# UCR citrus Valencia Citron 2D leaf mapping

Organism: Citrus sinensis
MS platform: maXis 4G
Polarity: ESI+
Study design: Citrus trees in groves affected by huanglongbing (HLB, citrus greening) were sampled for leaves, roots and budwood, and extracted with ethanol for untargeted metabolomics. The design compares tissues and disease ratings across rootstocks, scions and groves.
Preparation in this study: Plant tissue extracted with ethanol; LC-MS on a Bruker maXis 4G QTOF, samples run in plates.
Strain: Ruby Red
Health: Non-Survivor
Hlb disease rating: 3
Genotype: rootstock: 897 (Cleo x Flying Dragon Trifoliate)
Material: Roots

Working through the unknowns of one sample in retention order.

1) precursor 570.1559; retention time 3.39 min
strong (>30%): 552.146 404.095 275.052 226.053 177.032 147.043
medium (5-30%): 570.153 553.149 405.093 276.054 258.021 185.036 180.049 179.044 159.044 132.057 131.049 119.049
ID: Mass differences fit H2O to 552.146. Ranked ion formulas (unconfirmed): C23H28N3O14+ (100% of fragment height).

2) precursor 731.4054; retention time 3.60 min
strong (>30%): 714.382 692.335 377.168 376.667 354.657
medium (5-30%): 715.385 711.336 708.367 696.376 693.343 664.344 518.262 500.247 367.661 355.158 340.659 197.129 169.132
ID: Ion C35H55N8O9+, likely [M+NH4]+ of C35H51N7O9; structure open. Some main peaks are unassigned, so the spectrum may be mixed.

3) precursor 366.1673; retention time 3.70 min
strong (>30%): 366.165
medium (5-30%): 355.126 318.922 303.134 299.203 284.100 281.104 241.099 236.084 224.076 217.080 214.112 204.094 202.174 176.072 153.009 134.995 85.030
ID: Tentative composition C20H25NNaO4+. This ion alone may not settle the call.

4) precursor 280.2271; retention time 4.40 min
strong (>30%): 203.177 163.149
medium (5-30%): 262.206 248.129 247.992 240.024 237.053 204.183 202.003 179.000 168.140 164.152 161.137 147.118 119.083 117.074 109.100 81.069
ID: Tentative composition C17H30NO2+. (p = 0.88).
Assigned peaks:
- 81.069 = C6H9+
- 109.100 = C8H13+
- 163.149 = C12H19+

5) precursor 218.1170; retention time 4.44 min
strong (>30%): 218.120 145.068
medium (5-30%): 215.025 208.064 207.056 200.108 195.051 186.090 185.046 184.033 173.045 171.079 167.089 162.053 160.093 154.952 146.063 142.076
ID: Mass differences fit CH4O to 186.090, C4H8 to 162.053.

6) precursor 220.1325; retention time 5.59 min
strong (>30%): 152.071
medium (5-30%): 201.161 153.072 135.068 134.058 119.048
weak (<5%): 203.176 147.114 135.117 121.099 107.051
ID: Tentative composition C13H18NO2+. This scan alone may not settle the call. (p = 0.82).
Assigned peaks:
- 119.048 = C8H7O+
- 152.071 = C8H10NO2+

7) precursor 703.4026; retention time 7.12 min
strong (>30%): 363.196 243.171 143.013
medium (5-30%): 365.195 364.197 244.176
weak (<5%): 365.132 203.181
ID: Tentative composition C38H64NaO6S2+. (p = 0.65).
Assigned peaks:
- 203.181 = C12H27S+
- 243.171 = C15H24NaO+

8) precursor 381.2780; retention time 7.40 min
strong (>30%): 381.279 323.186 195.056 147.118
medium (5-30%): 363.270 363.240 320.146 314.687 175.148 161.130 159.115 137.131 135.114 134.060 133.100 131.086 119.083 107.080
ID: Tentative composition C26H37O2+. May be an in-source fragment. Some main peaks are unassigned, so the spectrum may be mixed.
